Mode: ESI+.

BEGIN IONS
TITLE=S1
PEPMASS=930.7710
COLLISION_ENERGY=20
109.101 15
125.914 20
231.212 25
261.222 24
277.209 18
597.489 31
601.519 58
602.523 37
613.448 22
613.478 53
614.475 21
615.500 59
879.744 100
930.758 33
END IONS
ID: Ion formula probably C57H104NO8+. tR 6.6 min.
Peak formulas, by exact mass: 615.500: C39H67O5+; 614.475: C38H64NO5+; 602.523: C38H68NO4+; 601.519: C39H69O4+; 597.489: C39H65O4+; 261.222: C18H29O+; 231.212: C17H27+; 109.101: C8H13+

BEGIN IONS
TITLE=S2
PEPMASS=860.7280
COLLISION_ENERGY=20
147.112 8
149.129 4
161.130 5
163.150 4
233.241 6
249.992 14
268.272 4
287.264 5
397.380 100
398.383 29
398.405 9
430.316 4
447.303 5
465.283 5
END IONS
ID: Composition C53H98NO7+; not identified further. This scan alone may not settle the call. tR 6.6 min.

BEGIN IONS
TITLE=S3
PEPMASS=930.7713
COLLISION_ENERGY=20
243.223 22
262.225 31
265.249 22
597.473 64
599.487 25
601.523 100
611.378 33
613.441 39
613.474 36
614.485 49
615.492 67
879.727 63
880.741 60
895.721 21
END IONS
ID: Ion formula probably C57H104NO8+. This scan alone may not settle the call. tR 6.6 min.
Peak formulas, by exact mass: 880.741: C56H98NO6+; 615.492: C35H67O8+; 614.485: C38H64NO5+; 613.474: C35H65O8+; 601.523: C39H69O4+; 599.487: C35H67O7+; 597.473: C35H65O7+

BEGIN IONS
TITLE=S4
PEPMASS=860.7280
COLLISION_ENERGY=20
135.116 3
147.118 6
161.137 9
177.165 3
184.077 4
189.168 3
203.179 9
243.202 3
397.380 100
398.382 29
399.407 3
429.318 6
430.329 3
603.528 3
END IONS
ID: Composition C53H98NO7+; not identified further. tR 6.7 min.

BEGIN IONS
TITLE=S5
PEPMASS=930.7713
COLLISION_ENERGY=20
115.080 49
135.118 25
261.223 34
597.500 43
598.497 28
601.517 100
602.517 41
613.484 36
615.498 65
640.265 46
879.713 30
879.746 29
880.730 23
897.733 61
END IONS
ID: Ion formula probably C57H104NO8+. tR 6.7 min.
Peak formulas, by exact mass: 615.498: C39H67O5+; 613.484: C39H65O5+; 601.517: C39H69O4+; 261.223: C18H29O+; 135.118: C10H15+

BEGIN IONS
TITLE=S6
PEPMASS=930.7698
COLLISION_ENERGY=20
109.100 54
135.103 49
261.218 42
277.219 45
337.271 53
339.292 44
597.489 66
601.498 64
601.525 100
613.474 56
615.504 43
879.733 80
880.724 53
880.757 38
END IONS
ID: Ion formula probably C57H104NO8+. tR 6.7 min.
Peak formulas, by exact mass: 615.504: C39H67O5+; 613.474: C35H65O8+; 601.525: C39H69O4+; 597.489: C39H65O4+; 339.292: C21H39O3+; 277.219: C18H29O2+; 135.103: C6H15O3+

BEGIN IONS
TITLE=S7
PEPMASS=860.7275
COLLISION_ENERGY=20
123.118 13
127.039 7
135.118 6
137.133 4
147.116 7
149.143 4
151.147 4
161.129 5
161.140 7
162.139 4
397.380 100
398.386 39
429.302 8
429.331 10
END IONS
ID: Composition C53H98NO7+; not identified further. This scan alone may not settle the call. tR 6.7 min.

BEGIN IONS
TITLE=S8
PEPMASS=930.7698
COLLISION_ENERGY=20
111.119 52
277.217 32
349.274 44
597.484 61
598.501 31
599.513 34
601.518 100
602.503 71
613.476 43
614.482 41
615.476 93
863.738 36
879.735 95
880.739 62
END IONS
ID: Ion formula probably C57H104NO8+. This scan alone may not settle the call. tR 6.7 min.
Peak formulas, by exact mass: 880.739: C56H98NO6+; 863.738: C53H99O8+; 614.482: C38H64NO5+; 613.476: C35H65O8+; 602.503: C34H68NO7+; 601.518: C39H69O4+; 349.274: C22H37O3+; 277.217: C18H29O2+

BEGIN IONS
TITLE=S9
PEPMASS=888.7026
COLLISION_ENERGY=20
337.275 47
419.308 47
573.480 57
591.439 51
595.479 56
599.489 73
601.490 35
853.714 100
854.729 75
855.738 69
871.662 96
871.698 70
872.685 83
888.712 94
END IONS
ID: Ion formula probably C57H94NO6+. tR 6.7 min.
Peak formulas, by exact mass: 888.712: C57H94NO6+ (precursor); 872.685: C56H90NO6+; 601.490: C38H65O5+; 599.489: C42H63O2+; 595.479: C39H63O4+; 591.439: C39H59O4+; 337.275: C21H37O3+

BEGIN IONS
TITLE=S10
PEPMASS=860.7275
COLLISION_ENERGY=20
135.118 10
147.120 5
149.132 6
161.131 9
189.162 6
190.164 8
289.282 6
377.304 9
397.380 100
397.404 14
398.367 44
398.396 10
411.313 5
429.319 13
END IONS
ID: Ion formula probably C53H98NO7+. tR 6.7 min.

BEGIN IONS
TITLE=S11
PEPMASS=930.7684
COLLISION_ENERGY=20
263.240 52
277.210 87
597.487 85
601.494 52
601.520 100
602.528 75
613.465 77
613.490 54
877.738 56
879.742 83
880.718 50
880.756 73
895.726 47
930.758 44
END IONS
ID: Ion formula probably C57H104NO8+. This scan alone may not settle the call. tR 6.7 min.
Peak formulas, by exact mass: 877.738: C57H97O6+; 613.490: C39H65O5+; 601.520: C39H69O4+; 597.487: C39H65O4+; 263.240: C18H31O+

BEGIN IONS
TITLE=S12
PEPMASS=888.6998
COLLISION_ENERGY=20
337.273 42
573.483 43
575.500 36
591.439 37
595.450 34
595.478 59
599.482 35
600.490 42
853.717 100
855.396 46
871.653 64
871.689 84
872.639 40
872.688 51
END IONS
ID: Composition C57H94NO6+; not identified further. Class: Glycerolipids. This scan alone may not settle the call. tR 6.7 min.
Peak formulas, by exact mass: 872.688: C56H90NO6+; 871.689: C57H91O6+; 599.482: C42H63O2+; 595.478: C39H63O4+; 591.439: C39H59O4+; 337.273: C21H37O3+

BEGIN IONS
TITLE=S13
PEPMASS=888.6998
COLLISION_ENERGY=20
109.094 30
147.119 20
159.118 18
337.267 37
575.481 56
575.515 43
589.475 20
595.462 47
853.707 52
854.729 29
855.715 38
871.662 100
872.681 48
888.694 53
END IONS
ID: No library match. No formula scored well. Low-mass fragments fit 159.118 C12H15+, 147.119 C11H15+. tR 6.7 min.

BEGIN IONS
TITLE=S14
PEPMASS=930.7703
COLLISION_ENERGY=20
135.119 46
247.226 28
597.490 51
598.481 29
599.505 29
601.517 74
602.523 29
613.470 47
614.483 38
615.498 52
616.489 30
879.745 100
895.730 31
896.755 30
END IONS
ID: Ion formula probably C57H104NO8+. tR 6.7 min.
Peak formulas, by exact mass: 615.498: C39H67O5+; 614.483: C38H64NO5+; 613.470: C35H65O8+; 601.517: C39H69O4+; 599.505: C39H67O4+; 598.481: C38H64NO4+; 597.490: C39H65O4+; 247.226: C14H31O3+

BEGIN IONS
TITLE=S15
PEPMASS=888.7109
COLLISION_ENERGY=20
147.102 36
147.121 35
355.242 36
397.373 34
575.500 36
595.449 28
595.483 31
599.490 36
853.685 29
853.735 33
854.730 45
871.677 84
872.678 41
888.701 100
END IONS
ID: Ion formula probably C57H94NO6+. This scan alone may not settle the call. tR 6.7 min.
Peak formulas, by exact mass: 599.490: C42H63O2+; 355.242: C27H31+; 147.102: C7H15O3+

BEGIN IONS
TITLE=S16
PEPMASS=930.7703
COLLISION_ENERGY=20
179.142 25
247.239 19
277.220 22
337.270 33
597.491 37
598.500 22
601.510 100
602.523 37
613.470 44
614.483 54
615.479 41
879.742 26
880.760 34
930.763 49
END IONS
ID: Ion formula probably C57H104NO8+. This scan alone may not settle the call. tR 6.7 min.
Peak formulas, by exact mass: 880.760: C53H102NO8+; 614.483: C38H64NO5+; 613.470: C35H65O8+; 602.523: C38H68NO4+; 601.510: C35H69O7+; 597.491: C39H65O4+; 277.220: C18H29O2+; 179.142: C12H19O+

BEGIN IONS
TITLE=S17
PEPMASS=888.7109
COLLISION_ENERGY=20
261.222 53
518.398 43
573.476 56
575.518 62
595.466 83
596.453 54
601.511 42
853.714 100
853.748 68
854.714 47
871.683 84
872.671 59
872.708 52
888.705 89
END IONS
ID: Ion formula probably C57H94NO6+. This scan alone may not settle the call. tR 6.7 min.
Peak formulas, by exact mass: 888.705: C57H94NO6+ (precursor); 871.683: C57H91O6+; 575.518: C41H67O+; 261.222: C18H29O+

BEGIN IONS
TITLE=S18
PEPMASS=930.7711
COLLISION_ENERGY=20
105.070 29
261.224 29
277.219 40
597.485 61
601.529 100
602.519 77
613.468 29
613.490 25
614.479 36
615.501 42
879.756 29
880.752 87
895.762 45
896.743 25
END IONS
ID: Ion formula probably C57H104NO8+. This scan alone may not settle the call. tR 6.7 min.
Peak formulas, by exact mass: 896.743: C56H98NO7+; 615.501: C39H67O5+; 614.479: C38H64NO5+; 613.490: C39H65O5+; 613.468: C35H65O8+; 602.519: C38H68NO4+; 277.219: C18H29O2+; 261.224: C18H29O+; 105.070: C8H9+

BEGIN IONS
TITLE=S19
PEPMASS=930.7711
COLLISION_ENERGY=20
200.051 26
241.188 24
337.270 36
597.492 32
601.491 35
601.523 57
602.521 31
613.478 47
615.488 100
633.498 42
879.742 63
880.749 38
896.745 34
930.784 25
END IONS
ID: Ion formula probably C57H104NO8+. This scan alone may not settle the call. tR 6.7 min.
Peak formulas, by exact mass: 930.784: C57H104NO8+ (precursor); 896.745: C56H98NO7+; 880.749: C56H98NO6+; 615.488: C35H67O8+; 602.521: C38H68NO4+; 601.523: C39H69O4+; 601.491: C38H65O5+; 597.492: C39H65O4+

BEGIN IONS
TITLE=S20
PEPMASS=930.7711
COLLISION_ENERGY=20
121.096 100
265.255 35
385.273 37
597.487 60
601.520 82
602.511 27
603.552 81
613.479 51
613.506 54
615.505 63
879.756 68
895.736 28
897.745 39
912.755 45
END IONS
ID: Ion formula probably C57H104NO8+. This scan alone may not settle the call. tR 6.7 min.
Peak formulas, by exact mass: 895.736: C57H99O7+; 615.505: C39H67O5+; 613.506: C36H69O7+; 601.520: C39H69O4+; 597.487: C39H65O4+; 385.273: C25H37O3+; 265.255: C18H33O+

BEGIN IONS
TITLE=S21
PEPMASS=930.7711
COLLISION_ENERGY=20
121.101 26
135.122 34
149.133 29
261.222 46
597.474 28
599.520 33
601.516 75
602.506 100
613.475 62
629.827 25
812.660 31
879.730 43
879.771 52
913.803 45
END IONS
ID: Ion formula probably C57H104NO8+. This scan alone may not settle the call. tR 6.7 min.
Peak formulas, by exact mass: 613.475: C35H65O8+; 602.506: C34H68NO7+; 597.474: C35H65O7+; 261.222: C18H29O+; 149.133: C11H17+; 121.101: C9H13+

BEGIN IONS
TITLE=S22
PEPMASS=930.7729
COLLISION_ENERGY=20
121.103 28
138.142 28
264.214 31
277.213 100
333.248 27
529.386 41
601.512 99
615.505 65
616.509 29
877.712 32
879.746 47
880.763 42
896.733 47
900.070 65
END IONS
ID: Ion formula probably C57H104NO8+. This scan alone may not settle the call. tR 6.7 min.
Peak formulas, by exact mass: 896.733: C56H98NO7+; 880.763: C53H102NO8+; 615.505: C39H67O5+; 601.512: C35H69O7+; 121.103: C9H13+

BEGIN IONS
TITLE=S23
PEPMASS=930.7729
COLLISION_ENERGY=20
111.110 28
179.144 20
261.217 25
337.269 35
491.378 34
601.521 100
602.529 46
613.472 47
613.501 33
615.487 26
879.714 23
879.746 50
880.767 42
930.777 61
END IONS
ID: Ion formula probably C57H104NO8+. This scan alone may not settle the call. tR 6.7 min.
Peak formulas, by exact mass: 930.777: C57H104NO8+ (precursor); 880.767: C53H102NO8+; 615.487: C35H67O8+; 613.501: C36H69O7+; 613.472: C35H65O8+; 601.521: C39H69O4+; 491.378: C30H51O5+; 179.144: C12H19O+

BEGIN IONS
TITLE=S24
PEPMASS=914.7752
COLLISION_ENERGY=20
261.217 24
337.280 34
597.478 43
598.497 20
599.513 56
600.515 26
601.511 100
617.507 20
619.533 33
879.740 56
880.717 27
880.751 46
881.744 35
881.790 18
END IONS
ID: Ion formula probably C57H104NO7+. tR 6.7 min.
Peak formulas, by exact mass: 880.751: C56H98NO6+; 879.740: C57H99O6+; 619.533: C39H71O5+; 601.511: C35H69O7+; 597.478: C35H65O7+

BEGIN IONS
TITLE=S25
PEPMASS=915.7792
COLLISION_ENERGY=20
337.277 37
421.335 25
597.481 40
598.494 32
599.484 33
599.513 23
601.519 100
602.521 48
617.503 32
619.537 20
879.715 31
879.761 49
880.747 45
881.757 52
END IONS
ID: Ion formula probably C57H104NO7+. The selected precursor is its M+1 isotope peak. tR 6.8 min.

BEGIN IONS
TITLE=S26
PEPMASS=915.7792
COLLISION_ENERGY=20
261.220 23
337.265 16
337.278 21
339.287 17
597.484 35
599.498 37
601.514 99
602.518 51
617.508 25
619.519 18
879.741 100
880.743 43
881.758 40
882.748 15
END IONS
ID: Ion formula probably C57H104NO7+. The selected precursor is its M+1 isotope peak. tR 6.8 min.

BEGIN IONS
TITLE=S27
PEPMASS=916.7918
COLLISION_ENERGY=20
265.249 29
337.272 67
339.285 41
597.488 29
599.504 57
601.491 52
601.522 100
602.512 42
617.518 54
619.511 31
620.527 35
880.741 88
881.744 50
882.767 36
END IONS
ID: Ion formula probably C57H106NO7+. tR 6.8 min.
Peak formulas, by exact mass: 882.767: C56H100NO6+; 620.527: C38H70NO5+; 617.518: C39H69O5+; 602.512: C38H68NO4+; 601.522: C39H69O4+; 601.491: C38H65O5+; 599.504: C39H67O4+; 337.272: C21H37O3+

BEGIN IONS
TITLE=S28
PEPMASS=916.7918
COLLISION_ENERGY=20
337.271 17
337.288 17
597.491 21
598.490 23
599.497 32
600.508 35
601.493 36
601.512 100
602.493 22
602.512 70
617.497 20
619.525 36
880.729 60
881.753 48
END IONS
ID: Ion formula probably C57H106NO7+. tR 6.8 min.
Peak formulas, by exact mass: 602.512: C38H68NO4+; 601.512: C35H69O7+; 599.497: C35H67O7+; 337.288: C25H37+

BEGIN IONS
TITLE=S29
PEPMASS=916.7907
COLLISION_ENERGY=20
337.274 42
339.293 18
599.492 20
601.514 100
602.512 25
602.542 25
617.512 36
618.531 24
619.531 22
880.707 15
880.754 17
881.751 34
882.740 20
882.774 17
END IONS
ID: Ion formula probably C57H106NO7+. tR 6.8 min.
Peak formulas, by exact mass: 619.531: C39H71O5+; 618.531: C35H72NO7+; 617.512: C39H69O5+; 602.542: C35H72NO6+; 602.512: C38H68NO4+; 599.492: C35H67O7+; 339.293: C21H39O3+; 337.274: C21H37O3+

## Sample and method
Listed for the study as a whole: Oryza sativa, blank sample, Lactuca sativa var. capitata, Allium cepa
Mass spectrometer: Waters Xevo G2 Q-Tof
Run details: tissue: flower bud, flower; organism: Glehnia littoralis
Data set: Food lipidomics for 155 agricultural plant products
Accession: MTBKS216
